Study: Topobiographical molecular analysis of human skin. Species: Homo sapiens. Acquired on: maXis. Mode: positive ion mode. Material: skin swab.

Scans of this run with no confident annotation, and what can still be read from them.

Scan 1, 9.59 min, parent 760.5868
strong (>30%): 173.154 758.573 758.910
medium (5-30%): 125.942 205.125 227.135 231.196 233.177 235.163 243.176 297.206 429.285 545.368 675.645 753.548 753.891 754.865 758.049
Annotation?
Main product ions: 297.206 C17H29O4+, 243.176 C17H23O+, 231.196 C13H27O3+, 173.154 C10H21O2+. Ion formula probably C42H83NO8P+.

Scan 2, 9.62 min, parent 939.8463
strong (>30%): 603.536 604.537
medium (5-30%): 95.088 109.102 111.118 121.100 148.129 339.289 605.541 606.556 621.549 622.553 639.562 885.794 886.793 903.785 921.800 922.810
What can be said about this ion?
Main product ions: 621.549 C39H73O5+, 603.536 C39H71O4+, 339.289 C21H39O3+, 109.102 C8H13+. Ion formula probably C61H111O6+.

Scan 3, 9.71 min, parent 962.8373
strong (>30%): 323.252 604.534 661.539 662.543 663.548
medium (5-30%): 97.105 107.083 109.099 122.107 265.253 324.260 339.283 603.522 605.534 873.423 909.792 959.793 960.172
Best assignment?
Main product ions: 663.548 C41H75O6+, 661.539 C41H73O6+, 605.534 C35H73O7+, 339.283 C21H39O3+, 265.253 C18H33O+, 109.099 C8H13+. Ion formula probably C59H112NO8+.

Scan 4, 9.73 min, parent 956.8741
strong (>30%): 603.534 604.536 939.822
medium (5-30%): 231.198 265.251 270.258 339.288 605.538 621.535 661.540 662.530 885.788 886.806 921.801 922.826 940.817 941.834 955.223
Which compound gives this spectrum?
Fragments: 885.788 C57H105O6+, 661.540 C41H73O6+, 603.534 C39H71O4+, 339.288 C21H39O3+. Ion formula probably C61H114NO6+.
